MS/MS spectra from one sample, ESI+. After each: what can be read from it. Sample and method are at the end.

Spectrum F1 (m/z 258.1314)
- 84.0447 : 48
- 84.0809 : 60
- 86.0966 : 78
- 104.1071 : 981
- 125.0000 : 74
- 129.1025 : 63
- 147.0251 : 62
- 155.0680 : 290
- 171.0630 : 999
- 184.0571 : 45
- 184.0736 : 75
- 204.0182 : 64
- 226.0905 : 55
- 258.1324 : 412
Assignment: Small ions: 129.1025 C6H13N2O+, 104.1071 C5H14NO+, 86.0966 C5H12N+, 84.0809 C5H10N+. Elutes at 0.3 min.

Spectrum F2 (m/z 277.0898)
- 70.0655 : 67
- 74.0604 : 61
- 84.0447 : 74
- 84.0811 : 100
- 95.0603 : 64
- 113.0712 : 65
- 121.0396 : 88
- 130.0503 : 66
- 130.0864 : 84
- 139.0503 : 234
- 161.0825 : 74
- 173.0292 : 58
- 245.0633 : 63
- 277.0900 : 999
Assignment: Possibly a dimer of the ion at 139.0503. Losses from the precursor: CH4O to 245.0633. Small ions: 161.0825 C8H9N4+, 139.0503 C6H7N2O2+, 130.0864 C6H12NO2+, 130.0503 C5H8NO3+, 113.0712 C5H9N2O+, 95.0603 C5H7N2+, 84.0811 C5H10N+, 84.0447 C4H6NO+, 74.0604 C3H8NO+, 70.0655 C4H8N+. Elutes at 0.3 min.

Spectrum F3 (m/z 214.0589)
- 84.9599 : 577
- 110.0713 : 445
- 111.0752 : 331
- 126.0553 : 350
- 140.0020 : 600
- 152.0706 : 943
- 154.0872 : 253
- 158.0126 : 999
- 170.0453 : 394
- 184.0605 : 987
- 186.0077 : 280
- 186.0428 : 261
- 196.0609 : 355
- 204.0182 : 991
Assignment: Tentative composition C6H13KN3O3+. Another ion of the same compound would help confirm this. Elutes at 0.3 min.

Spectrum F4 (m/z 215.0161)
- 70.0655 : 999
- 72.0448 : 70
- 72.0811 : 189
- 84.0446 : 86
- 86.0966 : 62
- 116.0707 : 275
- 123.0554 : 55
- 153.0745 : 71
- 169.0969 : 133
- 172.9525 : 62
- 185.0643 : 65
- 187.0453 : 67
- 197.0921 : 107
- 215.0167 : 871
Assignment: Unknown. Elutes at 0.4 min.

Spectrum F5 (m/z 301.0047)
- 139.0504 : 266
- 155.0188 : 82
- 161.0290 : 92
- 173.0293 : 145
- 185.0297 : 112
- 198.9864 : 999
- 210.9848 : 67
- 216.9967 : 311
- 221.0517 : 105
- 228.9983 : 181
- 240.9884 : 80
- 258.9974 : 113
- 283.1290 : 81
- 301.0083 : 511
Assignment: Not annotated. Elutes at 0.4 min.

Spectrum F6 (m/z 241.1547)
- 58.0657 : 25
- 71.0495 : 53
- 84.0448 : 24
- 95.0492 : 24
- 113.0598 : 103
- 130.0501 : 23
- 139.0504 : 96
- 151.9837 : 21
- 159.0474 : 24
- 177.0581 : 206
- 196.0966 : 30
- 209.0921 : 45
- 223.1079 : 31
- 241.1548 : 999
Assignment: Tentative composition C12H21N2O3+. Confidence 0.53. Elutes at 0.4 min.
Fragment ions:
- 241.1548: precursor
- 196.0966: C10H14NO3+ loss of C2H7N
- 139.0504: C6H7N2O2+ loss of C6H14O
- 130.0501: C5H8NO3+ loss of C7H13N
- 113.0598: C6H9O2+ loss of C6H12N2O
- 95.0492: C6H7O+ loss of C6H14N2O2
- 84.0448: C4H6NO+ loss of C8H15NO2
- 71.0495: C4H7O+ loss of C8H14N2O2
- 58.0657: C3H8N+ loss of C9H13NO3

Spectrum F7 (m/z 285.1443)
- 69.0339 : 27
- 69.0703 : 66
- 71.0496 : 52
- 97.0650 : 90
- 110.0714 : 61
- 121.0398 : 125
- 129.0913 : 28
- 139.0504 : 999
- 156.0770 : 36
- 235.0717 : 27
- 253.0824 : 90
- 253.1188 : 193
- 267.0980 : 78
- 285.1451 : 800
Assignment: Likely Palythene, CC=CNC1=C(OC)C(=NCC(=O)O)CC(O)(CO)C1 (C13H20N2O5, [M+H]+). Likely class: Carboxylic acids and derivatives. This scan alone may not settle the call. Confidence 0.88. Elutes at 0.4 min.
Chance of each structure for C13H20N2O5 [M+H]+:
- Palythene, CC=CNC1=C(OC)C(=NCC(=O)O)CC(O)(CO)C1 88%
- something else 12%
Fragment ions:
- 285.1451: precursor
- 253.1188: C12H17N2O4+ loss of CH4O
- 139.0504: C6H7N2O2+ loss of C7H14O3
- 121.0398: C6H5N2O+ loss of C7H16O4
- 97.0650: C6H9O+ loss of C7H12N2O4
- 71.0496: C4H7O+
- 69.0703: C5H9+

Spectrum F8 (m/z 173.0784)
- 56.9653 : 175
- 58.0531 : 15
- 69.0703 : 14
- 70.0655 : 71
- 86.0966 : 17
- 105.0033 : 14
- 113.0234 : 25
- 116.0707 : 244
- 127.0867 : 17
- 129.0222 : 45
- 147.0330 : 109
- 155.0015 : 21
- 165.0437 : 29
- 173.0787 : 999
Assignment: Small ions: 127.0867 C6H11N2O+, 116.0707 C5H10NO2+, 113.0234 C5H5O3+, 70.0655 C4H8N+. Elutes at 0.4 min.

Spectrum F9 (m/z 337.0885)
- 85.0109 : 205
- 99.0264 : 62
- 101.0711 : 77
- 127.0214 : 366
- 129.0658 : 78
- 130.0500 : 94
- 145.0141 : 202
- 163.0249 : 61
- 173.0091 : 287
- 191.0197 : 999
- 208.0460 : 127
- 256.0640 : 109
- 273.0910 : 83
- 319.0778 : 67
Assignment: Likely formula C12H20N2O5S2 ([M+H]+, ion C12H21N2O5S2+). Likely class: Carboxylic acids and derivatives. Confidence 0.73. Elutes at 0.4 min.
Fragment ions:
- 319.0778: C12H19N2O4S2+ loss of H2O
- 273.0910: C11H17N2O4S+ loss of CH4OS
- 256.0640: C11H14NO4S+ loss of CH7NOS
- 208.0460: C7H14NO2S2+ loss of C5H7NO3
- 191.0197: C7H11O2S2+ loss of C5H10N2O3
- 173.0091: C7H9OS2+ loss of C5H12N2O4
- 163.0249: C6H11OS2+ loss of C6H10N2O4
- 130.0500: C5H8NO3+
- 129.0658: C5H9N2O2+
- 127.0214: C6H7OS+
- 101.0711: C4H9N2O+
- 99.0264: C5H7S+
- 85.0109: C4H5S+

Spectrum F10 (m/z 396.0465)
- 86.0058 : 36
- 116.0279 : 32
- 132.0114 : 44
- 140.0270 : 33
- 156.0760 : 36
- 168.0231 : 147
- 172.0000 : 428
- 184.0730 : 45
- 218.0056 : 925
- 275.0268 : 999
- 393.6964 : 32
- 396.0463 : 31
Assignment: Tentative formulas, best first: C16H12F2N3O5S+ 0.27. Elutes at 0.4 min.

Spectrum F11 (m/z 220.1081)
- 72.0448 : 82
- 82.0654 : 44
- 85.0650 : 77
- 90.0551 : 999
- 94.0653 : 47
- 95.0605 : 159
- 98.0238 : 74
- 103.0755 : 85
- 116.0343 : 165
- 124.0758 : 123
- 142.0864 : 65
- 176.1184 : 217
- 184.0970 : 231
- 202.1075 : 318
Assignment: Likely formula C11H13N3O2 ([M+H]+, ion C11H14N3O2+). Confidence 0.81. Elutes at 0.5 min.
Fragment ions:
- 176.1184: C10H14N3+ loss of CO2
- 142.0864: C7H12NO2+ loss of C4H2N2
- 124.0758: C7H10NO+ loss of C4H4N2O
- 103.0755: C5H11O2+ loss of C6H3N3
- 98.0238: C4H4NO2+ loss of C7H10N2
- 95.0605: C5H7N2+ loss of C6H7NO2
- 94.0653: C6H8N+ loss of C5H6N2O2
- 90.0551: C3H8NO2+ loss of C8H6N2
- 85.0650: C5H9O+ loss of C6H5N3O
- 82.0654: C5H8N+ loss of C6H6N2O2
- 72.0448: C3H6NO+ loss of C8H8N2O

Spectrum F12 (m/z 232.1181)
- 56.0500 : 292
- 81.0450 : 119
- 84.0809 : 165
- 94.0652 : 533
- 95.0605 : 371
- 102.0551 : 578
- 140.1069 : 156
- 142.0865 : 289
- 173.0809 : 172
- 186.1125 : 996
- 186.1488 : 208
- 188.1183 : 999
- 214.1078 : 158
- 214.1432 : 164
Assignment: Likely formula C10H17NO5 ([M+H]+, ion C10H18NO5+). Confidence 0.85. Elutes at 0.5 min.
Chance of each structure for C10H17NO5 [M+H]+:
- CC(C)C(C(=O)O)N1CC(O)CC1C(=O)O 43%
- CC(=O)CC(C)NC(CCC(=O)O)C(=O)O (in silico) 3%
- something else 54%
Fragment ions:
- 214.1078: C10H16NO4+ loss of H2O
- 186.1125: C9H16NO3+ loss of CH2O2
- 173.0809: C8H13O4+ loss of C2H5NO
- 142.0865: C7H12NO2+ loss of C3H6O3
- 140.1069: C8H14NO+ loss of C2H4O4
- 102.0551: C4H8NO2+ loss of C6H10O3
- 94.0652: C6H8N+ loss of C4H10O5
- 84.0809: C5H10N+ loss of C5H8O5
- 56.0500: C3H6N+ loss of C7H12O5

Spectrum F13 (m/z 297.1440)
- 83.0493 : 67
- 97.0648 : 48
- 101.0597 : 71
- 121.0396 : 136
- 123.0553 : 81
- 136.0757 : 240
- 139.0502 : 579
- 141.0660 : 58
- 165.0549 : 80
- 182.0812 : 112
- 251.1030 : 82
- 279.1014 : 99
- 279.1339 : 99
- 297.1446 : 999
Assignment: Tentative composition C14H21N2O5+. Another ion of the same compound would help confirm this. Confidence 0.84. Elutes at 0.5 min.
Fragment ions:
- 297.1446: precursor
- 279.1339: C14H19N2O4+ loss of H2O
- 251.1030: C12H15N2O4+ loss of C2H6O
- 182.0812: C9H12NO3+ loss of C5H9NO2
- 165.0549: C9H9O3+ loss of C5H12N2O2
- 141.0660: C6H9N2O2+ loss of C8H12O3
- 139.0502: C6H7N2O2+ loss of C8H14O3
- 136.0757: C8H10NO+ loss of C6H11NO4
- 123.0553: C6H7N2O+ loss of C8H14O4
- 121.0396: C6H5N2O+ loss of C8H16O4
- 101.0597: C5H9O2+ loss of C9H12N2O3
- 97.0648: C6H9O+
- 83.0493: C5H7O+

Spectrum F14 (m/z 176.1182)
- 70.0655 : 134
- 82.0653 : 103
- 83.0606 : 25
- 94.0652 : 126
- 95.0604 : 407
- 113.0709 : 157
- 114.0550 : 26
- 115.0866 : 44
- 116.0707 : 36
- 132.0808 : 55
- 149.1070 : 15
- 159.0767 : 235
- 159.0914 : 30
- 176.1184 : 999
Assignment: Likely formula C10H13N3 ([M+H]+, ion C10H14N3+). Confidence 0.87. Elutes at 0.5 min.
Fragment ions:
- 176.1184: precursor
- 159.0914: C10H11N2+ loss of NH3
- 132.0808: C9H10N+ loss of CH4N2
- 95.0604: C5H7N2+ loss of C5H7N
- 94.0652: C6H8N+ loss of C4H6N2
- 83.0606: C4H7N2+ loss of C6H7N
- 82.0653: C5H8N+ loss of C5H6N2
- 70.0655: C4H8N+ loss of C6H6N2

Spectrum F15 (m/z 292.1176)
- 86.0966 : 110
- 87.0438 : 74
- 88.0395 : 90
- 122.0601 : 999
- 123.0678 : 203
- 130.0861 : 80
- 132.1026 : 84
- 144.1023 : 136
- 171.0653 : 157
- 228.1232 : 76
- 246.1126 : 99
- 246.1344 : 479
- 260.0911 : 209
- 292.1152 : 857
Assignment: Losses from the precursor: CH4O to 260.0911. Small ions: 171.0653 C8H11O4+, 144.1023 C7H14NO2+, 130.0861 C6H12NO2+, 122.0601 C7H8NO+, 88.0395 C3H6NO2+, 87.0438 C4H7O2+, 86.0966 C5H12N+. Elutes at 0.5 min.

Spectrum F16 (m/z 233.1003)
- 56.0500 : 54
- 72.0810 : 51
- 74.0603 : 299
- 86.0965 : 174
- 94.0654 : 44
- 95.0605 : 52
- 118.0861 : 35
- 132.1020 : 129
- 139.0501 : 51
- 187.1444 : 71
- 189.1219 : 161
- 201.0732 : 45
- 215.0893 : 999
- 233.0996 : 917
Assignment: Losses from the precursor: H2O to 215.0893. Small ions: 139.0501 C6H7N2O2+, 95.0605 C5H7N2+, 86.0965 C5H12N+, 74.0603 C3H8NO+, 72.0810 C4H10N+, 56.0500 C3H6N+. Elutes at 0.5 min.

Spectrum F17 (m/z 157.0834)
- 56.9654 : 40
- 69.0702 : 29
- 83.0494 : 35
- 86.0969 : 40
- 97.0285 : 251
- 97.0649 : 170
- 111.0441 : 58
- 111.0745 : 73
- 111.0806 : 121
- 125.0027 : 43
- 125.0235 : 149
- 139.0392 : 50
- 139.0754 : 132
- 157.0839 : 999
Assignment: Small ions: 111.0441 C6H7O2+, 97.0285 C5H5O2+, 83.0494 C5H7O+. Elutes at 0.5 min.

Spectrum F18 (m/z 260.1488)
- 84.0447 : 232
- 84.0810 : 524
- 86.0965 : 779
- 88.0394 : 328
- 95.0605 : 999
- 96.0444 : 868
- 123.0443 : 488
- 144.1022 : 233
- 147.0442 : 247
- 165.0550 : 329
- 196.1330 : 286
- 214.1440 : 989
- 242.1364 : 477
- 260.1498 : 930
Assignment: Likely formula C12H21NO5 ([M+H]+, ion C12H22NO5+). Likely class: Carboxylic acids and derivatives. Confidence 0.70. Elutes at 0.5 min.
Fragment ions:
- 260.1498: precursor
- 214.1440: C11H20NO3+ loss of CH2O2
- 196.1330: C11H18NO2+ loss of CH2O2 + H2O
- 165.0550: C9H9O3+ loss of C3H13NO2
- 147.0442: C9H7O2+ loss of C3H15NO3
- 144.1022: C7H14NO2+ loss of C5H8O3
- 123.0443: C7H7O2+ loss of C5H15NO3
- 96.0444: C5H6NO+ loss of C7H16O4
- 88.0394: C3H6NO2+ loss of C9H16O3
- 86.0965: C5H12N+ loss of C7H10O5
- 84.0810: C5H10N+ loss of C7H12O5
- 84.0447: C4H6NO+ loss of C8H16O4

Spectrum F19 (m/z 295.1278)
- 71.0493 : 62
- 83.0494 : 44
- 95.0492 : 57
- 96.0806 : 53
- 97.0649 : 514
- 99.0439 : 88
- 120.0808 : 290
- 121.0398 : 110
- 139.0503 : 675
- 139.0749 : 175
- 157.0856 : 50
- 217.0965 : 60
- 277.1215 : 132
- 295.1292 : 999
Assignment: Likely formula C14H18N2O5 ([M+H]+, ion C14H19N2O5+). Confidence 0.75. Elutes at 0.5 min.
Fragment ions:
- 295.1292: precursor
- 217.0965: C12H13N2O2+ loss of C2H6O3
- 157.0856: C8H13O3+ loss of C6H6N2O2
- 139.0749: C8H11O2+ loss of C6H8N2O3
- 139.0503: C6H7N2O2+ loss of C8H12O3
- 121.0398: C6H5N2O+ loss of C8H14O4
- 120.0808: C8H10N+ loss of C6H9NO5
- 99.0439: C5H7O2+ loss of C9H12N2O3
- 97.0649: C6H9O+ loss of C8H10N2O4
- 96.0806: C6H10N+ loss of C8H9NO5
- 95.0492: C6H7O+
- 83.0494: C5H7O+
- 71.0493: C4H7O+

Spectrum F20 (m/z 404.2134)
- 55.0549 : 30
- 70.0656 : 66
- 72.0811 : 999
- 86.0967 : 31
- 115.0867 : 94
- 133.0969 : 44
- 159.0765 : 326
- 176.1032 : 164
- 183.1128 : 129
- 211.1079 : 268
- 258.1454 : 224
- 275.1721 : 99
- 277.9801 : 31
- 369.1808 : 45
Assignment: Tentatively CC(C)C(NC(=O)C(N)CCC(=O)O)C(=O)NC(CCCNC(N)=O)C(=O)O or a related isomer (C16H29N5O7, [M+H]+). Confidence 0.53. Elutes at 0.5 min.
Chance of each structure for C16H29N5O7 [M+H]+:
- CC(C)C(NC(=O)C(N)CCC(=O)O)C(=O)NC(CCCNC(N)=O)C(=O)O 53%
- something else 47%
Fragment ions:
- 275.1721: C11H23N4O4+ loss of C5H7NO3
- 258.1454: C11H20N3O4+ loss of C5H10N2O3
- 211.1079: C10H15N2O3+ loss of C6H15N3O4
- 183.1128: C9H15N2O2+
- 176.1032: C6H14N3O3+
- 159.0765: C6H11N2O3+
- 133.0969: C5H13N2O2+
- 115.0867: C5H11N2O+
- 72.0811: C4H10N+
- 70.0656: C4H8N+

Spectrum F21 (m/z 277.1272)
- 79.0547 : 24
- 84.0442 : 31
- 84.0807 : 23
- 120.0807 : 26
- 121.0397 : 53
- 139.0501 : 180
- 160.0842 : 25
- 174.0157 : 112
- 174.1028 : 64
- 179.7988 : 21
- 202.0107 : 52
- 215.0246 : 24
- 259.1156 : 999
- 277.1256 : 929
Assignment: Small ions: 139.0501 C6H7N2O2+. Elutes at 0.6 min.

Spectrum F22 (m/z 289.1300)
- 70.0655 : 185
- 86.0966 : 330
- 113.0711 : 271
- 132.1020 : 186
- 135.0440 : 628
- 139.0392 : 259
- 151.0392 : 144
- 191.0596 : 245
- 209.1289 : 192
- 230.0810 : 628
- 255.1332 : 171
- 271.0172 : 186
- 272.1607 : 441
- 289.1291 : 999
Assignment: Tentative composition C14H17N4O3+. This scan alone may not settle the call. Confidence 0.88. Elutes at 0.6 min.
Fragment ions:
- 289.1291: precursor
- 230.0810: C13H12NO3+ loss of CH5N3
- 191.0596: C13H7N2+ loss of CH10N2O3
- 151.0392: C8H7O3+ loss of C6H10N4
- 139.0392: C7H7O3+ loss of C7H10N4
- 135.0440: C8H7O2+ loss of C6H10N4O
- 113.0711: C5H9N2O+ loss of C9H8N2O2
- 86.0966: C5H12N+
- 70.0655: C4H8N+

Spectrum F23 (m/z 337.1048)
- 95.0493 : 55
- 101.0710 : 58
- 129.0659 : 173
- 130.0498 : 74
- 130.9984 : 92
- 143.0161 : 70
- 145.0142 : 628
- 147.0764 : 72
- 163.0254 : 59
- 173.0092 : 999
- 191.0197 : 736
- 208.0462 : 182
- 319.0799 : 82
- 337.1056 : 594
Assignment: Small ions: 147.0764 C5H11N2O3+, 130.0498 C5H8NO3+, 129.0659 C5H9N2O2+, 101.0710 C4H9N2O+, 95.0493 C6H7O+. Elutes at 0.6 min.

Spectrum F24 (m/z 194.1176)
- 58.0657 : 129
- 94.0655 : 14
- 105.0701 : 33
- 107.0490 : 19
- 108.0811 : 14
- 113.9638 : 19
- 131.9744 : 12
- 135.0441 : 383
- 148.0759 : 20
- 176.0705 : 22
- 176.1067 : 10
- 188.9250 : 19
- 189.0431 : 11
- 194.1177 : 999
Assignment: Tentatively (4-carboxyphenyl)methyl-trimethylazanium, C[N+](C)(C)Cc1ccc(C(=O)O)cc1 or a related isomer (C11H16NO2, [M]+). Confidence 0.52. Elutes at 0.6 min.
Chance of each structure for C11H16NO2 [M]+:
- (4-carboxyphenyl)methyl-trimethylazanium, C[N+](C)(C)Cc1ccc(C(=O)O)cc1 50%
- (3-carboxyphenyl)methyl-trimethylazanium, C[N+](C)(C)Cc1cccc(C(=O)O)c1 6%
- something else 44%
Fragment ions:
- 194.1177: precursor
- 148.0759: C9H10NO+ loss of C2H6O
- 135.0441: C8H7O2+ loss of C3H9N
- 107.0490: C7H7O+ loss of C4H9NO
- 105.0701: C8H9+ loss of C3H7NO2
- 58.0657: C3H8N+ loss of C8H8O2

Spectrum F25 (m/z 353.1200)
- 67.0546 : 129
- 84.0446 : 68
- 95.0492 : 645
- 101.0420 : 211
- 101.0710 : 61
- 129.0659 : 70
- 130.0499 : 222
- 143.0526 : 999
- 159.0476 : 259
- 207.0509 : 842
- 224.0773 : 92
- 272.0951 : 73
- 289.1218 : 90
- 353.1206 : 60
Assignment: Likely formula C13H24N2O5S2 ([M+H]+, ion C13H25N2O5S2+). Likely class: Carboxylic acids and derivatives. Confidence 0.73. Elutes at 0.6 min.
Fragment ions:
- 353.1206: precursor
- 289.1218: C12H21N2O4S+ loss of CH4OS
- 272.0951: C12H18NO4S+ loss of CH7NOS
- 224.0773: C8H18NO2S2+ loss of C5H7NO3
- 207.0509: C8H15O2S2+ loss of C5H10N2O3
- 159.0476: C7H11O2S+ loss of C6H14N2O3S
- 143.0526: C7H11OS+
- 130.0499: C5H8NO3+
- 129.0659: C5H9N2O2+
- 101.0710: C4H9N2O+
- 101.0420: C5H9S+
- 95.0492: C6H7O+
- 84.0446: C4H6NO+
- 67.0546: C5H7+

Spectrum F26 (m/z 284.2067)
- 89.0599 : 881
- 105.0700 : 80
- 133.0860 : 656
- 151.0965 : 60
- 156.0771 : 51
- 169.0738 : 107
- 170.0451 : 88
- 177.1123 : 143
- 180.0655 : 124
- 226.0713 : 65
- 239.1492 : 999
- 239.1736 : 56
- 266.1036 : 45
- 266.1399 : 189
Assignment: Tentatively 3,6,9,12,15-Pentaoxaheptadecan-1-ol, CCOCCOCCOCCOCCOCCO (C12H26O6, [M+NH4]+). Likely class: Organooxygen compounds. This scan alone may not settle the call. Confidence 0.50. Elutes at 0.6 min.
Chance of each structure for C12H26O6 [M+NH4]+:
- 3,6,9,12,15-Pentaoxaheptadecan-1-ol, CCOCCOCCOCCOCCOCCO 50%
- something else 50%
Fragment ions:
- 239.1492: C10H23O6+ loss of C2H7N
- 151.0965: C6H15O4+ loss of C6H15NO2
- 133.0860: C6H13O3+ loss of C6H17NO3
- 105.0700: C8H9+ loss of C4H21NO6
- 89.0599: C4H9O2+ loss of C8H21NO4

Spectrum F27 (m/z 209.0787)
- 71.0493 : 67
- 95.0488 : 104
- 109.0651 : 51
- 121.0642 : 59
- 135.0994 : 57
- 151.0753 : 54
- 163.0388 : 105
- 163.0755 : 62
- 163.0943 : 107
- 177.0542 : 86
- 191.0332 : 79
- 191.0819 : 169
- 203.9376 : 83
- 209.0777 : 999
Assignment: Small ions: 109.0651 C7H9O+, 95.0488 C6H7O+, 71.0493 C4H7O+. Elutes at 0.6 min.

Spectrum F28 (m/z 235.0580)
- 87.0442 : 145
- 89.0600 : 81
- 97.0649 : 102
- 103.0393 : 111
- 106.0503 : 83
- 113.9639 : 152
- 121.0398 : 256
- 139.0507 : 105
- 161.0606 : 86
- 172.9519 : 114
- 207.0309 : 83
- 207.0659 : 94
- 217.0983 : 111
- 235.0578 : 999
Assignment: Small ions: 139.0507 C6H7N2O2+, 106.0503 C3H8NO3+, 103.0393 C4H7O3+, 97.0649 C6H9O+, 89.0600 C4H9O2+, 87.0442 C4H7O2+. Elutes at 0.6 min.

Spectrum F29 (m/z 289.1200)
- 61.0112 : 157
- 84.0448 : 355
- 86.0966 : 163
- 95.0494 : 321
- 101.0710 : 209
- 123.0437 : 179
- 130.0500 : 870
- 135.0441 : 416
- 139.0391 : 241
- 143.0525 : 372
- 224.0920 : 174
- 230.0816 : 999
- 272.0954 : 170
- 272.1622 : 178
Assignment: Small ions: 139.0391 C7H7O3+, 130.0500 C5H8NO3+, 123.0437 C7H7O2+, 101.0710 C4H9N2O+, 95.0494 C6H7O+, 86.0966 C5H12N+, 84.0448 C4H6NO+. Elutes at 0.7 min.

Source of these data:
Source: Homo sapiens
Instrument: Q Exactive
Sample: material: skin swab; method: C18 reverse phase, positive ESI, Q Exactive; time: day 1; clinical group: Staphylococcus aureus device infection; treatment: bacteriophage therapy with antibiotics; extract: ethanol-water (1:1)
Study: Bacteriophage
